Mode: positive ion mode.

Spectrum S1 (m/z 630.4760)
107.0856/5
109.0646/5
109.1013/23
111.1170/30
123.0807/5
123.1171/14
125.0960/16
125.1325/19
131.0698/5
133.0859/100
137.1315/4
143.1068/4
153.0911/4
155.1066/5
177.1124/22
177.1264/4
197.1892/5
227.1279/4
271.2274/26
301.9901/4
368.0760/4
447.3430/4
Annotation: By mass alone: 133.0859 C6H13O3+, 125.1325 C9H17+, 125.0960 C8H13O+, 123.1171 C9H15+, 111.1170 C8H15+, 109.1013 C8H13+, 109.0646 C7H9O+, 107.0856 C8H11+. Commonly read as 133.0859 (polyethylene glycol unit), though other structures fit. No formula scored well. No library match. tR 4.5 min.

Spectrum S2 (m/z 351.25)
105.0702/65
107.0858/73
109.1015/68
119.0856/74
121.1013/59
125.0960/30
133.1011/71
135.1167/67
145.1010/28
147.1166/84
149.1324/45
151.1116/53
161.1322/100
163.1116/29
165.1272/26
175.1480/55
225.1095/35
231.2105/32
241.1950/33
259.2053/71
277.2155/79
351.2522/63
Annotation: By mass alone: 151.1116 C10H15O+, 149.1324 C11H17+, 147.1166 C11H15+, 145.1010 C11H13+, 135.1167 C10H15+, 133.1011 C10H13+, 125.0960 C8H13O+, 119.0856 C9H11+, 109.1015 C8H13+, 107.0858 C8H11+, 105.0702 C8H9+. No formula scored well. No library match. tR 4.5 min.

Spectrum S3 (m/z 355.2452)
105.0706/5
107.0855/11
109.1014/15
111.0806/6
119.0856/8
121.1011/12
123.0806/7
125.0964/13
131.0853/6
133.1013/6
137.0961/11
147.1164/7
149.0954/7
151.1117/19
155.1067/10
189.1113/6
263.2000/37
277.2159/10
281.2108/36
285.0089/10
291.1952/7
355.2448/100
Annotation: By mass alone: 155.1067 C9H15O2+, 151.1117 C10H15O+, 147.1164 C11H15+, 137.0961 C9H13O+, 133.1013 C10H13+, 131.0853 C10H11+, 125.0964 C8H13O+, 123.0806 C8H11O+, 119.0856 C9H11+, 111.0806 C7H11O+, 109.1014 C8H13+, 107.0855 C8H11+, 105.0706 C8H9+. No formula scored well. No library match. tR 4.5 min.

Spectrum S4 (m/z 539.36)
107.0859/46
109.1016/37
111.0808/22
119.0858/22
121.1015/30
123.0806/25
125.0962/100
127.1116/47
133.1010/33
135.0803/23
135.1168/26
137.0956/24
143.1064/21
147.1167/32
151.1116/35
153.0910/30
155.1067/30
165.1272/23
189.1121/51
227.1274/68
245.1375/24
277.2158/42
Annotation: By mass alone: 165.1272 C11H17O+, 155.1067 C9H15O2+, 151.1116 C10H15O+, 147.1167 C11H15+, 135.1168 C10H15+, 135.0803 C9H11O+, 133.1010 C10H13+, 127.1116 C8H15O+, 125.0962 C8H13O+, 123.0806 C8H11O+, 119.0858 C9H11+, 111.0808 C7H11O+, 109.1016 C8H13+, 107.0859 C8H11+. No formula scored well. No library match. tR 4.5 min.

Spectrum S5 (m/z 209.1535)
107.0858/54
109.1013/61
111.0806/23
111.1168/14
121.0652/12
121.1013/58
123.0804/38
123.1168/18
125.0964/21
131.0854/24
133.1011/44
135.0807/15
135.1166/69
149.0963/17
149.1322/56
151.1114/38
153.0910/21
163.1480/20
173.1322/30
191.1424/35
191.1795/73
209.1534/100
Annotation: By mass alone: 163.1480 C12H19+, 149.1322 C11H17+, 149.0963 C10H13O+, 135.1166 C10H15+, 135.0807 C9H11O+, 133.1011 C10H13+, 125.0964 C8H13O+, 123.1168 C9H15+, 123.0804 C8H11O+, 121.0652 C8H9O+, 111.1168 C8H15+, 111.0806 C7H11O+, 109.1013 C8H13+, 107.0858 C8H11+. No formula scored well. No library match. tR 4.6 min.

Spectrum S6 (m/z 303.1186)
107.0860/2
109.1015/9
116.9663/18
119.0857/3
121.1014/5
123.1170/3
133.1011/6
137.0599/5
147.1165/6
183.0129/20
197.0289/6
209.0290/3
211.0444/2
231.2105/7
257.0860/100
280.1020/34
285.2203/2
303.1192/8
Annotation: By mass alone: 147.1165 C11H15+, 133.1011 C10H13+. No formula scored well. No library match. tR 4.6 min.

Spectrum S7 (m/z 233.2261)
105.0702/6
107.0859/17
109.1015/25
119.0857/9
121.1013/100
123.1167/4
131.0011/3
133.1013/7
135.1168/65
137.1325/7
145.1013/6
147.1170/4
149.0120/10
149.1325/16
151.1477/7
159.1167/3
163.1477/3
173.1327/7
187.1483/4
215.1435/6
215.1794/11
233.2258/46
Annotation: By mass alone: 151.1477 C11H19+, 149.1325 C11H17+, 137.1325 C10H17+, 135.1168 C10H15+, 133.1013 C10H13+, 119.0857 C9H11+, 109.1015 C8H13+, 107.0859 C8H11+, 105.0702 C8H9+. No formula scored well. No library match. tR 4.6 min.

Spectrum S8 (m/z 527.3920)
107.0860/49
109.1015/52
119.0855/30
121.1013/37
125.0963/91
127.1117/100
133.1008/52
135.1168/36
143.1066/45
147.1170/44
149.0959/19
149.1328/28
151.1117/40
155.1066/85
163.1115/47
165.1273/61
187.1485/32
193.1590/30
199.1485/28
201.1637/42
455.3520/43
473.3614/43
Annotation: By mass alone: 165.1273 C11H17O+, 155.1066 C9H15O2+, 151.1117 C10H15O+, 149.1328 C11H17+, 149.0959 C10H13O+, 147.1170 C11H15+, 143.1066 C8H15O2+, 135.1168 C10H15+, 133.1008 C10H13+, 127.1117 C8H15O+, 125.0963 C8H13O+, 119.0855 C9H11+, 109.1015 C8H13+, 107.0860 C8H11+. No formula scored well. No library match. tR 4.6 min.

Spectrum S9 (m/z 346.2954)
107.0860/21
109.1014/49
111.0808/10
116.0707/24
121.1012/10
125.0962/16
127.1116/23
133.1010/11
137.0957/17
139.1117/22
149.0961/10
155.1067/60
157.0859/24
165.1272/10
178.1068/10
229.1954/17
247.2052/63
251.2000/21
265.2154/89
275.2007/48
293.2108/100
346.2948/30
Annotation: By mass alone: 139.1117 C9H15O+, 133.1010 C10H13+, 127.1116 C8H15O+, 125.0962 C8H13O+, 116.0707 C5H10NO2+, 111.0808 C7H11O+, 109.1014 C8H13+, 107.0860 C8H11+. No formula scored well. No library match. tR 4.6 min.

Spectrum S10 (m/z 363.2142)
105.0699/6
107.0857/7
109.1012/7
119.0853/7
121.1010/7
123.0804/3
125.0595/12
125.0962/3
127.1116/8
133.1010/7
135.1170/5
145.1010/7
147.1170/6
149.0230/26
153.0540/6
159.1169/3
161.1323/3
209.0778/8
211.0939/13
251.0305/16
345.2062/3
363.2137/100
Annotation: By mass alone: 161.1323 C12H17+, 159.1169 C12H15+, 147.1170 C11H15+, 145.1010 C11H13+, 135.1170 C10H15+, 133.1010 C10H13+, 127.1116 C8H15O+, 125.0962 C8H13O+, 125.0595 C7H9O2+, 123.0804 C8H11O+, 119.0853 C9H11+, 109.1012 C8H13+, 107.0857 C8H11+, 105.0699 C8H9+. No formula scored well. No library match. tR 4.6 min.

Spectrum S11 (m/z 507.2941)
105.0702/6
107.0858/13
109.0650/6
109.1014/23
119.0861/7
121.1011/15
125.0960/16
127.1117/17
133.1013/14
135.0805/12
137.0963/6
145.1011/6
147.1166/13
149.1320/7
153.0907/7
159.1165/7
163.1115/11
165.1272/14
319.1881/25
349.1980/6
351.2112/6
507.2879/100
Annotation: By mass alone: 165.1272 C11H17O+, 159.1165 C12H15+, 149.1320 C11H17+, 147.1166 C11H15+, 145.1011 C11H13+, 137.0963 C9H13O+, 135.0805 C9H11O+, 133.1013 C10H13+, 127.1117 C8H15O+, 125.0960 C8H13O+, 119.0861 C9H11+, 109.1014 C8H13+, 109.0650 C7H9O+, 107.0858 C8H11+, 105.0702 C8H9+. No formula scored well. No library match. tR 4.6 min.

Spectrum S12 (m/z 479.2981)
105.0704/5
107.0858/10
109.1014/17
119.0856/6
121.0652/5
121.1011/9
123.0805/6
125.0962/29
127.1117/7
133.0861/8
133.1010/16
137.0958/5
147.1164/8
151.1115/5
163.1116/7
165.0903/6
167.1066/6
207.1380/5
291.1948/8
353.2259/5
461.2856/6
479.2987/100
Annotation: By mass alone: 163.1116 C11H15O+, 151.1115 C10H15O+, 147.1164 C11H15+, 133.1010 C10H13+, 133.0861 C6H13O3+, 127.1117 C8H15O+, 125.0962 C8H13O+, 123.0805 C8H11O+, 121.0652 C8H9O+, 119.0856 C9H11+, 109.1014 C8H13+, 107.0858 C8H11+, 105.0704 C8H9+. Commonly read as 133.0861 (polyethylene glycol unit), though other structures fit. No formula scored well. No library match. tR 4.7 min.

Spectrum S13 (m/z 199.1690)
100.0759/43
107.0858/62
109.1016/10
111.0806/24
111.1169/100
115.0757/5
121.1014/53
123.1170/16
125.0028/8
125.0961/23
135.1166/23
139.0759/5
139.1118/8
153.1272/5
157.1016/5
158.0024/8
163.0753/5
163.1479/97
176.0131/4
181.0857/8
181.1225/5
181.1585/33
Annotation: By mass alone: 153.1272 C10H17O+, 139.1118 C9H15O+, 125.0961 C8H13O+, 123.1170 C9H15+, 115.0757 C6H11O2+, 111.1169 C8H15+, 111.0806 C7H11O+, 109.1016 C8H13+. No formula scored well. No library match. tR 4.7 min.

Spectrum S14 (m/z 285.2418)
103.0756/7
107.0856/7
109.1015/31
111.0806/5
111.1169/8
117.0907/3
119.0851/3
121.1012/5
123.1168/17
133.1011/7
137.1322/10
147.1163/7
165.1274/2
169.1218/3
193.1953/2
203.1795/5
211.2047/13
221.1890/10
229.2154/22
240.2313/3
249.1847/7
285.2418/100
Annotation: By mass alone: 137.1322 C10H17+, 123.1168 C9H15+, 111.1169 C8H15+, 111.0806 C7H11O+, 109.1015 C8H13+, 103.0756 C5H11O2+. No formula scored well. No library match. tR 4.7 min.

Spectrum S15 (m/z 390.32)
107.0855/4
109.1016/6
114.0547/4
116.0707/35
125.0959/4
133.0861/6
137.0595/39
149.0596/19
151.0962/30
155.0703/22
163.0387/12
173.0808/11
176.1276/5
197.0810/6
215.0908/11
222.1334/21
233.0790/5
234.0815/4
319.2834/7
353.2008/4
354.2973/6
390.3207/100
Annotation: By mass alone: 155.0703 C8H11O3+, 133.0861 C6H13O3+, 125.0959 C8H13O+, 116.0707 C5H10NO2+, 114.0547 C5H8NO2+, 109.1016 C8H13+, 107.0855 C8H11+. No formula scored well. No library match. tR 4.7 min.

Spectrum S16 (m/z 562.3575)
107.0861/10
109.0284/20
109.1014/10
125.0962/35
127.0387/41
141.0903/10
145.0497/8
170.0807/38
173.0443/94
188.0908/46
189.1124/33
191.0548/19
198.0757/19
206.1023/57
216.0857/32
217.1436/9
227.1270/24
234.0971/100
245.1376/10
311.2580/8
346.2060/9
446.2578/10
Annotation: By mass alone: 125.0962 C8H13O+, 109.1014 C8H13+, 109.0284 C6H5O2+, 107.0861 C8H11+. No formula scored well. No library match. tR 4.8 min.

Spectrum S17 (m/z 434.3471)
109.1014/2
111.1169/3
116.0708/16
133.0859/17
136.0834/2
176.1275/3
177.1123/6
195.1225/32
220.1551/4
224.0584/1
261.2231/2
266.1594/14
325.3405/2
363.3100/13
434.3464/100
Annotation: By mass alone: 133.0859 C6H13O3+, 116.0708 C5H10NO2+, 111.1169 C8H15+, 109.1014 C8H13+. Commonly read as 133.0859 (polyethylene glycol unit), though other structures fit. No formula scored well. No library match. tR 4.8 min.

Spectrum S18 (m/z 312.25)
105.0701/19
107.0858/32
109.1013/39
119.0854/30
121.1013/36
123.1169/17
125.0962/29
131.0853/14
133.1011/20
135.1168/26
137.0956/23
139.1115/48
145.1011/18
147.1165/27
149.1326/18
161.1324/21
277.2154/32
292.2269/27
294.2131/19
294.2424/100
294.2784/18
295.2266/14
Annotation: By mass alone: 109.1013 C8H13+, 107.0858 C8H11+, 105.0701 C8H9+. No formula scored well. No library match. tR 4.8 min.

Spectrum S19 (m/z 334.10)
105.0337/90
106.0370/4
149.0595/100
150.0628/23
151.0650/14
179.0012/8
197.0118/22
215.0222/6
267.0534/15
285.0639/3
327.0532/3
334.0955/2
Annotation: No formula scored well. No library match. tR 4.8 min.

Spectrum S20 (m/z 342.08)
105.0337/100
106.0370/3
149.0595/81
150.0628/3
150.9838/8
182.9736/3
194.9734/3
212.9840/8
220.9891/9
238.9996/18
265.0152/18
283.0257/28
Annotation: Likely calcium adduct ion: CaC17H19N2OCl+. tR 4.8 min.

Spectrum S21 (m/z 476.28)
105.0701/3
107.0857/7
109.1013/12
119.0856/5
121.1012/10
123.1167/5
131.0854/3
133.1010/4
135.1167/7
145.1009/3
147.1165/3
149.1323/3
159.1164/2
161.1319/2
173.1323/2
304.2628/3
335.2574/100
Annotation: By mass alone: 135.1167 C10H15+, 109.1013 C8H13+, 107.0857 C8H11+. No formula scored well. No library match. tR 4.8 min.

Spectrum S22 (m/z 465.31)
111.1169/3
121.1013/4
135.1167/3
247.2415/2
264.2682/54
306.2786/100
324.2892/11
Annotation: No formula scored well. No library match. tR 4.8 min.

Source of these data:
Organisms in the study include: Homo sapiens, Felis catus
Acquired on: qExactive
Method: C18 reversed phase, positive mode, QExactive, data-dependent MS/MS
Extract: 70% methanol swab extract
Project: Fermentation Festival Samples GNPS
